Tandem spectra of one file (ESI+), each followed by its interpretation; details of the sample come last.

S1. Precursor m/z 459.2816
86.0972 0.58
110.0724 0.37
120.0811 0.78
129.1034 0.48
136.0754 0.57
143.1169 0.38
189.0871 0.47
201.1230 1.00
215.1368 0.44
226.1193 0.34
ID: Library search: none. No confident formula. By mass alone: 136.0754 C8H10NO+, 120.0811 C8H10N+. Retention time: 207 s.

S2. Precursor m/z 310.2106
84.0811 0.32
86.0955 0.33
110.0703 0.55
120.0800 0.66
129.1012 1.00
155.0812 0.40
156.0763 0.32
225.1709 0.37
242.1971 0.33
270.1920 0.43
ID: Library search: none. No confident formula. By mass alone: 156.0763 C6H10N3O2+, 155.0812 C7H11N2O2+, 120.0800 C8H10N+, 84.0811 C5H10N+. Retention time: 207 s.

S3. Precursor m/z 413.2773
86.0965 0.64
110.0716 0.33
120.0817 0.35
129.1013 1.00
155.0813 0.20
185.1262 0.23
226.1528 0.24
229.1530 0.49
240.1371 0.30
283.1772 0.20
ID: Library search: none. No confident formula. By mass alone: 155.0813 C7H11N2O2+, 86.0965 C5H12N+. Retention time: 204 s.

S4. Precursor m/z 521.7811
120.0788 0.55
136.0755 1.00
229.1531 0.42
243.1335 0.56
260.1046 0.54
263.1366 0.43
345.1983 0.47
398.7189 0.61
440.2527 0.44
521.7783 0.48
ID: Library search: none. No confident formula. By mass alone: 136.0755 C8H10NO+. Retention time: 208 s.

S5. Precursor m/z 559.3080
86.0966 0.13 "C5H12N+"
120.0806 0.14 "C8H10N+"
197.1282 0.15 "C10H17N2O2+"
199.0903 0.21
201.1228 1.00 "C9H17N2O3+"
215.1396 0.16
227.0888 0.13 "C7H11N6O3+"
229.1182 0.46
356.1261 0.13
357.1767 0.14 "C15H25N4O6+"
ID: Ion formula probably C24H43N6O9+. This scan alone may not settle the call. Retention time: 205 s.

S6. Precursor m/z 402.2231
86.0961 0.18 "C5H12N+"
120.0811 0.20 "C8H10N+"
143.1156 0.19
173.1283 1.00 "C8H17N2O2+"
203.1024 0.17 "C8H15N2O4+"
237.1336 0.21 "C10H21O6+"
254.1593 0.51 "C10H24NO6+"
302.1671 0.27
373.2308 0.23
384.2002 0.15
ID: Ion formula probably C18H32N3O7+. This scan alone may not settle the call. Retention time: 213 s.

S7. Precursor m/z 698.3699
127.0862 0.39 "C6H11N2O+"
155.0817 0.86 "C7H11N2O2+"
229.1547 0.35 "C11H21N2O3+"
252.1328 0.92
323.2062 0.57
351.2010 0.37
358.1709 0.33
438.2339 0.24
567.2726 0.28
698.3688 1.00 "precursor"
ID: C31H52N7O11+; most likely C31H51N7O11 as [M+H]+. No structure assigned. Retention time: 206 s.

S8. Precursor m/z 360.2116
84.0821 0.24
86.0974 0.68
110.0712 0.61 "C5H8N3+"
120.0797 1.00 "C8H10N+"
129.1026 0.20 "C6H13N2O+"
141.1025 0.31 "C7H13N2O+"
156.1020 0.47 "C8H14NO2+"
194.1255 0.18
201.1246 0.74
215.1383 0.43 "C10H19N2O3+"
ID: Ion formula probably C16H30N3O6+. Retention time: 206 s.
Ranked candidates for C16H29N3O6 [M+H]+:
  Asp-Leu-Leu, CC(C)CC(NC(=O)C(CC(C)C)NC(=O)C(N)CC(=O)O)C(=O)O (7%)
  Asp-Ile-Leu, CCC(C)C(NC(=O)C(N)CC(=O)O)C(=O)NC(CC(C)C)C(=O)O (6%)
  Asp-Ile-Ile, CCC(C)C(NC(=O)C(NC(=O)C(N)CC(=O)O)C(C)CC)C(=O)O (5%)
  Asp-Leu-Ile, CCC(C)C(NC(=O)C(CC(C)C)NC(=O)C(N)CC(=O)O)C(=O)O (5%)
  Leu-Asp-Ile, CCC(C)C(NC(=O)C(CC(=O)O)NC(=O)C(N)CC(C)C)C(=O)O (4%)
  something else (73%)

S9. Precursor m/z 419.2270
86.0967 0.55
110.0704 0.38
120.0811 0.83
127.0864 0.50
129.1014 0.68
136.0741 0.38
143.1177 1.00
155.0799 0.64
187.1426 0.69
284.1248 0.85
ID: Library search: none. No confident formula. By mass alone: 143.1177 C7H15N2O+, 127.0864 C6H11N2O+, 120.0811 C8H10N+, 110.0704 C5H8N3+, 86.0967 C5H12N+. Retention time: 203 s.

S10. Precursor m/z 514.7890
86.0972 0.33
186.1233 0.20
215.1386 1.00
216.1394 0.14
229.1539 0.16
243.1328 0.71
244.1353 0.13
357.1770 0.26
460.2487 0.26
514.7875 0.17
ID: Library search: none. No confident formula. Retention time: 213 s.

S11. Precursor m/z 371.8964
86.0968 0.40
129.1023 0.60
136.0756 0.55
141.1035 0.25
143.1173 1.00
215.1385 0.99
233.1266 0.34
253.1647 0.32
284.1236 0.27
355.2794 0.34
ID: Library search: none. No confident formula. By mass alone: 136.0756 C8H10NO+, 129.1023 C6H13N2O+, 86.0968 C5H12N+. Retention time: 211 s.

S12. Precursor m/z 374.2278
86.0965 0.57 "C5H12N+"
110.0693 0.31
120.0802 1.00 "C8H10N+"
129.1032 0.78
136.0764 0.34 "C8H10NO+"
170.1185 0.29
197.1275 0.60 "C10H17N2O2+"
215.1376 0.99 "C10H19N2O3+"
229.1530 0.37
263.1349 0.29
ID: C17H32N3O6+; most likely C17H31N3O6 as [M+H]+. No structure assigned. This scan alone may not settle the call. Retention time: 207 s.

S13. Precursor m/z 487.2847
86.0968 0.40 "C5H12N+"
115.0490 0.34
120.0802 0.41 "C8H10N+"
129.1018 0.49 "C6H13N2O+"
132.0772 0.64 "C4H10N3O2+"
197.1272 0.59 "C10H17N2O2+"
201.1223 1.00 "C9H17N2O3+"
209.0553 0.45 "C9H9N2O4+"
226.0818 0.62 "C9H12N3O4+"
243.1075 0.62 "C9H15N4O4+"
ID: Ion formula probably C21H39N6O7+. Retention time: 206 s.

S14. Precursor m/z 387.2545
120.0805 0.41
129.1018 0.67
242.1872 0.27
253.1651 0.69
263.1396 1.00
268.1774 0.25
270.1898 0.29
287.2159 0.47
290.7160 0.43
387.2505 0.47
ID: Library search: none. No confident formula. By mass alone: 129.1018 C6H13N2O+, 120.0805 C8H10N+. Retention time: 208 s.

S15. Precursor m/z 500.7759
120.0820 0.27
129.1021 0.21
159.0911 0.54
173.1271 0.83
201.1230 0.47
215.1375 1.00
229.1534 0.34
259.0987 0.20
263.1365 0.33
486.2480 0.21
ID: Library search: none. No confident formula. By mass alone: 159.0911 C10H11N2+, 129.1021 C6H13N2O+. Retention time: 209 s.

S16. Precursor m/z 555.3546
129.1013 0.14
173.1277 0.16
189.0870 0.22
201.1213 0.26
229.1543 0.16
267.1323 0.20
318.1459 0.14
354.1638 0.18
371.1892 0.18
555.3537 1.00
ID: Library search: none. No confident formula. Retention time: 208 s.

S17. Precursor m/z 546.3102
120.0798 0.26 "C8H10N+"
136.0758 0.35 "C8H10NO+"
145.0959 0.52
173.0905 1.00
197.1278 0.50 "C10H17N2O2+"
201.0866 0.41 "C8H13N2O4+"
201.1226 0.42 "C9H17N2O3+"
215.1375 0.63
243.1323 0.35 "C9H17N5O3+•"
302.1324 0.93
ID: Ion formula probably C24H44N5O9+. Retention time: 207 s.

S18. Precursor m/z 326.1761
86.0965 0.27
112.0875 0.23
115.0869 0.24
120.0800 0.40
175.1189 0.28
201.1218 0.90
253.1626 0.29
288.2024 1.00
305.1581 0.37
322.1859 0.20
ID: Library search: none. No confident formula. By mass alone: 120.0800 C8H10N+, 115.0869 C5H11N2O+, 86.0965 C5H12N+. Retention time: 209 s.

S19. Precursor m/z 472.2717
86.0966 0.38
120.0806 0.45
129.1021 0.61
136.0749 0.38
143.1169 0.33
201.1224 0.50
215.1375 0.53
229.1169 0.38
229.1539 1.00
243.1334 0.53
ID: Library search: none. No confident formula. By mass alone: 129.1021 C6H13N2O+, 120.0806 C8H10N+, 86.0966 C5H12N+. Retention time: 207 s.

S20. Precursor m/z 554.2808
120.0809 0.22 "C8H10N+"
161.0915 0.22 "C6H13N2O3+"
166.0853 0.24 "C9H12NO2+"
173.1281 1.00 "C8H17N2O2+"
189.0863 0.22 "C7H13N2O4+"
201.1229 0.58 "C9H17N2O3+"
229.1541 0.20 "C11H21N2O3+"
267.1331 0.22 "C13H19N2O4+"
270.1425 0.20
318.1454 0.31
ID: C25H40N5O9+; most likely C25H39N5O9 as [M+H]+. No structure assigned. Retention time: 212 s.

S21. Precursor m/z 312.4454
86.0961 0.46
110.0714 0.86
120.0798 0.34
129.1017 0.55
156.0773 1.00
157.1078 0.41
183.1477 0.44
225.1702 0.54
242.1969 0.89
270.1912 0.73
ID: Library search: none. No confident formula. By mass alone: 86.0961 C5H12N+. Retention time: 211 s.

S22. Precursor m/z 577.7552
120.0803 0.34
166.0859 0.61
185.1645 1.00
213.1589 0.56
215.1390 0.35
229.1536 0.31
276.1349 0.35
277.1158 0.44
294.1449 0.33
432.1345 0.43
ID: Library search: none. No confident formula. By mass alone: 120.0803 C8H10N+. Retention time: 200 s.

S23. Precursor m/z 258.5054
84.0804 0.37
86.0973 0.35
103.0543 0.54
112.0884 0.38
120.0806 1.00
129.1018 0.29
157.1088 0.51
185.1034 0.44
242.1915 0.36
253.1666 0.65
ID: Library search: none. No confident formula. Retention time: 209 s.

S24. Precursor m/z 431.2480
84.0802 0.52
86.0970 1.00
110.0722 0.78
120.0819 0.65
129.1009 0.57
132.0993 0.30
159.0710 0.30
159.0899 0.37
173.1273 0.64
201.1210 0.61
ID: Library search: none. No confident formula. By mass alone: 84.0802 C5H10N+. Retention time: 213 s.

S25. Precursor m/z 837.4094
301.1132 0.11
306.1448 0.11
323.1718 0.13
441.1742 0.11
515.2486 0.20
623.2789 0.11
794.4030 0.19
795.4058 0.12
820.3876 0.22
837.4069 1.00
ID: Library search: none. No confident formula. Neutral losses: HNCO to 794.4030. Retention time: 205 s.

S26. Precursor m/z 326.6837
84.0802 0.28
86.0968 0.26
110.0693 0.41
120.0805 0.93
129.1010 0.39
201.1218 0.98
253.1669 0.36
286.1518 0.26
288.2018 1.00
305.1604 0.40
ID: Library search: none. No confident formula. By mass alone: 120.0805 C8H10N+, 86.0968 C5H12N+, 84.0802 C5H10N+. Retention time: 205 s.

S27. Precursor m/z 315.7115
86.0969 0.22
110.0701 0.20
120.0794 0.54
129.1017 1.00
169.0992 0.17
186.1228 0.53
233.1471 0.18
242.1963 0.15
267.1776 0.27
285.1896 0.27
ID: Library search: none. No confident formula. By mass alone: 86.0969 C5H12N+. Retention time: 200 s.

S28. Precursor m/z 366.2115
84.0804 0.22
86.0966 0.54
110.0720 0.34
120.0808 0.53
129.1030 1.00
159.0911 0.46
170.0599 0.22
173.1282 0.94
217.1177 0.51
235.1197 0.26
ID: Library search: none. No confident formula. By mass alone: 173.1282 C8H17N2O2+, 159.0911 C10H11N2+, 120.0808 C8H10N+, 86.0966 C5H12N+, 84.0804 C5H10N+. Retention time: 204 s.

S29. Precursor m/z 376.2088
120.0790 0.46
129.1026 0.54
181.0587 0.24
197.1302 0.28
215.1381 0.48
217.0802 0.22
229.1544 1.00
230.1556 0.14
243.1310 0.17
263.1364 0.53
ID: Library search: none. No confident formula. By mass alone: 129.1026 C6H13N2O+. Retention time: 211 s.

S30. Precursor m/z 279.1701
84.0798 0.07 "C5H10N+"
86.0949 0.12
91.0534 0.07 "C7H7+"
103.0551 0.27
104.0578 0.10
120.0810 1.00 "C8H10N+"
121.0869 0.09
124.0894 0.10
129.1023 0.10 "C6H13N2O+"
196.0814 0.09
ID: C15H23N2O3+; most likely C15H22N2O3 as [M+H]+. No structure assigned. Retention time: 201 s.

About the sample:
Sample origin: Homo sapiens
MS platform: maXis
Method: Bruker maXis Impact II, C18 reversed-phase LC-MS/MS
Material: sputum
Extract: ethyl acetate and methanol
Clinical group: cystic fibrosis
Dataset: Longitudinal CF Sputum Samples
Keywords: Cystic Fibrosis
